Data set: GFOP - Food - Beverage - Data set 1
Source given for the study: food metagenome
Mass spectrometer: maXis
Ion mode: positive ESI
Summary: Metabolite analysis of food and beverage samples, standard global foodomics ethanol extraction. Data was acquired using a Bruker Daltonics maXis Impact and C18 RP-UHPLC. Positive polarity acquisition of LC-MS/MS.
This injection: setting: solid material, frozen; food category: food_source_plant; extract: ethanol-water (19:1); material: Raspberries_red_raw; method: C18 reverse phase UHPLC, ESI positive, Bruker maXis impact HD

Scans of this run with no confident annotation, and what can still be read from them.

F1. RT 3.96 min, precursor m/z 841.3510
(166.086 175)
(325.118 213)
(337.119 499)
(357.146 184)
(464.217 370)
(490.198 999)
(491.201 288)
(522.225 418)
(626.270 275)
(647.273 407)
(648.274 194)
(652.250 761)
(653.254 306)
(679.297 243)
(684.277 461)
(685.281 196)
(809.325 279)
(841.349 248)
Precursor loses CH4O to 809.325, C6H10O5 to 679.297. Tentatively COC(=O)C1C(=O)c2c([nH]c(Cc3[nH]c(C=O)c(C)c3CCOC3OC(CO)C(O)C(O)C3O)c2C)C1c1[nH]c(CC2NC(=O)C(C(O)CO)=C2C)c(C)c1CCC(=O)O or a related isomer (C41H52N4O15, [M+H]+).
Candidates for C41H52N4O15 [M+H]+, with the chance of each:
  0.69 COC(=O)C1C(=O)c2c([nH]c(Cc3[nH]c(C=O)c(C)c3CCOC3OC(CO)C(O)C(O)C3O)c2C)C1c1[nH]c(CC2NC(=O)C(C(O)CO)=C2C)c(C)c1CCC(=O)O
  0.31 not listed

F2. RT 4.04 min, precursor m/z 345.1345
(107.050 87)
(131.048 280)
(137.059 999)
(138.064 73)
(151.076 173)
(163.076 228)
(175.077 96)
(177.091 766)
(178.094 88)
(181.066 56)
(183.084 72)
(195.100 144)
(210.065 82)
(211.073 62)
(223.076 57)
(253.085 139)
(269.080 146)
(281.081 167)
Tentative composition C19H21O6+. A better scan would help confirm this.

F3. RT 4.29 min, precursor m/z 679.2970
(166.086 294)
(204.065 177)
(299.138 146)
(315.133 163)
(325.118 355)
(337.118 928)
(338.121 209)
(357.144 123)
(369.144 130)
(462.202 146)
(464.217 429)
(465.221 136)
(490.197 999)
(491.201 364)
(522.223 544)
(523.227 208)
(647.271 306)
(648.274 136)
Precursor loses CH4O to 647.271. Tentatively Hv-NCC-1, COC(=O)C1C(=O)c2c([nH]c(Cc3[nH]c(C=O)c(C)c3CCO)c2C)C1c1[nH]c(CC2NC(=O)C(C(O)CO)=C2C)c(C)c1CCC(=O)O (C35H42N4O10, [M+H]+).
Candidates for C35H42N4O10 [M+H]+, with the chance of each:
  0.69 Hv-NCC-1, COC(=O)C1C(=O)c2c([nH]c(Cc3[nH]c(C=O)c(C)c3CCO)c2C)C1c1[nH]c(CC2NC(=O)C(C(O)CO)=C2C)c(C)c1CCC(=O)O
  0.31 not listed

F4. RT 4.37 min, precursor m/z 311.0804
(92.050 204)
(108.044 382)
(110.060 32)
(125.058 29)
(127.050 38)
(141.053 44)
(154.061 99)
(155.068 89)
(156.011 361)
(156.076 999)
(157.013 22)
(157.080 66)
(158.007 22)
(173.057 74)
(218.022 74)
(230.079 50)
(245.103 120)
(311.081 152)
[M+H]+ of C12H14N4O4S, probably Sulfadimethoxine, COc1cc(NS(=O)(=O)c2ccc(N)cc2)nc(OC)n1. Class: Benzene and substituted derivatives.
Candidates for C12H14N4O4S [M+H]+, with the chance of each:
  0.79 Sulfadimethoxine, COc1cc(NS(=O)(=O)c2ccc(N)cc2)nc(OC)n1
  0.09 sulphamoprine, COc1cc(OC)nc(NS(=O)(=O)c2ccc(N)cc2)n1
  0.05 Sulfadoxine, COc1ncnc(NS(=O)(=O)c2ccc(N)cc2)c1OC
  0.07 not listed

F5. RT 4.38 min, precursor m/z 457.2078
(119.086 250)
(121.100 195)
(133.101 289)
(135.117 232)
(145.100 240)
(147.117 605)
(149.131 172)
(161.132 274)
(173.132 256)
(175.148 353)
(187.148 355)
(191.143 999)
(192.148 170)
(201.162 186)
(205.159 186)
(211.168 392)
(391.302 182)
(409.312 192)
Precursor loses C12H20O10 to 133.101. Ion C22H33O10+, likely [M+H]+ of C22H32O10; structure open. A better scan would help confirm this.
Candidates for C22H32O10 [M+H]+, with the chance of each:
  0.12 CC1=CC(=O)CC(C)(C)C1C=CC(C)OC1OC(COC(=O)CC(=O)O)C(O)C(O)C1O (in silico)
  0.88 not listed

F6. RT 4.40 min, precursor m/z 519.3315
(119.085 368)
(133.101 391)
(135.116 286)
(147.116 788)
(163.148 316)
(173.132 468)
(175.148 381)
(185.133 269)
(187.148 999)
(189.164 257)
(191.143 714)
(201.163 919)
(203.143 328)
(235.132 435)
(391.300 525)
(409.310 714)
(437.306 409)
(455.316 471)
Precursor loses CH2O2 + H2O to 455.316. Likely CC1(C)CCC2(C(=O)O)CCC3(C)C(=CCC4C5(C)CC(O)C(O)C(C)(C(=O)O)C5CCC43C)C2C1O or a close isomer (C30H46O7, [M+H]+).

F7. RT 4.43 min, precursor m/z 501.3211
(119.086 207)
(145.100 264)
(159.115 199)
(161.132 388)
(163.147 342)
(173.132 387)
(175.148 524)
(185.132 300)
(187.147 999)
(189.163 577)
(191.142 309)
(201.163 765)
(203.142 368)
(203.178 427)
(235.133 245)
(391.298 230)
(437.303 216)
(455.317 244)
Precursor loses CH2O2 to 455.317, CH2O2 + H2O to 437.303. Ion C30H45O6+, likely [M+H]+ of C30H44O6; structure open.

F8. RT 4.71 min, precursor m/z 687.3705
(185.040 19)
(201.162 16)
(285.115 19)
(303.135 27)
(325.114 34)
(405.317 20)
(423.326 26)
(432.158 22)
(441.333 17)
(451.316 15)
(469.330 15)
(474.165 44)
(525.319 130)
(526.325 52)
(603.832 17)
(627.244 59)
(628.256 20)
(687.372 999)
Precursor loses C6H10O5 to 525.319. Tentative composition C36H56NaO11+.
Candidates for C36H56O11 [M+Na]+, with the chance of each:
  0.16 Ilexsaponin A1, CC1CCC2(C(=O)OC3OC(CO)C(O)C(O)C3O)CCC3(C)C(=CCC4C5(C)CCC(O)C(C)(C(=O)O)C5CCC43C)C2C1(C)O
  0.04 Ilexhainanoside D, CC1(C)CCC2(C(=O)OC3OC(CO)C(O)C(O)C3O)CCC3(C)C(=CCC4C5(C)CCC(O)C(C)(C(=O)O)C5CCC43C)C2C1O
  0.80 not listed

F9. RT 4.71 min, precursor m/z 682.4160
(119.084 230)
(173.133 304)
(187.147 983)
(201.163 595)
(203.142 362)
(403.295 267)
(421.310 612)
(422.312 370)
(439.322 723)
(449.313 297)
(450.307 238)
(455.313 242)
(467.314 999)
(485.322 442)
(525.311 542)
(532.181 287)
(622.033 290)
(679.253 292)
The ion is C36H60NO11+.

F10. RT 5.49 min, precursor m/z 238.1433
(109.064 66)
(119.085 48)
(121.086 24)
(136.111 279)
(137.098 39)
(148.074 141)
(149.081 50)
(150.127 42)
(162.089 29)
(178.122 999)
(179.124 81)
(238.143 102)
Precursor loses C2H4O2 to 178.122. Ion C13H20NO3+, likely [M+H]+ of C13H19NO3; structure open.

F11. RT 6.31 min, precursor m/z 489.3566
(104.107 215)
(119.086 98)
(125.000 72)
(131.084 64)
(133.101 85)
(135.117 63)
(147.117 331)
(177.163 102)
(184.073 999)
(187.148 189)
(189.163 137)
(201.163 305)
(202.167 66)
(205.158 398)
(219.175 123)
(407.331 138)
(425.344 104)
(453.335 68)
Small ions: 147.117 C11H15+, 135.117 C10H15+, 133.101 C10H13+, 119.086 C9H11+, 104.107 C5H14NO+.

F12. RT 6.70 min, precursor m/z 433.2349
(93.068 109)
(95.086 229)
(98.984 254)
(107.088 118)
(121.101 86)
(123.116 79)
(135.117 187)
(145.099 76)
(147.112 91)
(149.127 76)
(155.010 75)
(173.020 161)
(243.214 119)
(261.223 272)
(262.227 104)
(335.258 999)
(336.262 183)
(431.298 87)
Precursor loses H3PO4 to 335.258. Tentatively the lipid LPA 18:3 (C21H37O7P, [M+H]+).

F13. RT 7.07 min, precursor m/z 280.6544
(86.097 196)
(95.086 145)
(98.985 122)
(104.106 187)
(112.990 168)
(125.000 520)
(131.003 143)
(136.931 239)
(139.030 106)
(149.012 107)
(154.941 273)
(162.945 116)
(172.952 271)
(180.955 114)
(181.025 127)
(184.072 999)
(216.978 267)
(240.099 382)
Reads as inorganic or metal-containing ion. A better scan would help confirm this.

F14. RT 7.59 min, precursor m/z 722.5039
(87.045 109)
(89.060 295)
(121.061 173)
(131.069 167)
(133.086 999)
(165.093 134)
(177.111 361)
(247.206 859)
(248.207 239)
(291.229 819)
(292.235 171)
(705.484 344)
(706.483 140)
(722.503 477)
Tentatively CCCCCCCCCc1ccc(OCCOCCOCCOCCOCCOCCOCCOCCOCCOCCOCCO)cc1 or a related isomer (C37H68O12, [M+NH4]+).
Candidates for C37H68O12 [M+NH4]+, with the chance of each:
  0.31 CCCCCCCCCc1ccc(OCCOCCOCCOCCOCCOCCOCCOCCOCCOCCOCCO)cc1
  0.07 CCCCCCC(C)(C)c1ccc(OCCOCCOCCOCCOCCOCCOCCOCCOCCOCCOCCO)cc1
  0.05 CCC(C)CCC(CC)c1ccc(OCCOCCOCCOCCOCCOCCOCCOCCOCCOCCOCCO)cc1
  0.03 CCCCCC(C)(CC)c1ccc(OCCOCCOCCOCCOCCOCCOCCOCCOCCOCCOCCO)cc1
  0.54 not listed

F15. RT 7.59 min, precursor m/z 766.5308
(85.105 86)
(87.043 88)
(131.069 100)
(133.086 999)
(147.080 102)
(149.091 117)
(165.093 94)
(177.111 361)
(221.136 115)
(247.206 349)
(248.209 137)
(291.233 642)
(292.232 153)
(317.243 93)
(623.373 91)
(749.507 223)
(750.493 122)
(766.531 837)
Precursor loses NH3 to 749.507. Tentatively CCCCCCCCCc1ccc(OCCOCCOCCOCCOCCOCCOCCOCCOCCOCCOCCOCCO)cc1 or a related isomer (C39H72O13, [M+NH4]+).
Candidates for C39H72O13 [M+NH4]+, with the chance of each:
  0.36 CCCCCCCCCc1ccc(OCCOCCOCCOCCOCCOCCOCCOCCOCCOCCOCCOCCO)cc1
  0.04 CCC(C)CCC(CC)c1ccc(OCCOCCOCCOCCOCCOCCOCCOCCOCCOCCOCCOCCO)cc1
  0.03 CCCCCCC(C)(C)c1ccc(OCCOCCOCCOCCOCCOCCOCCOCCOCCOCCOCCOCCO)cc1
  0.57 not listed
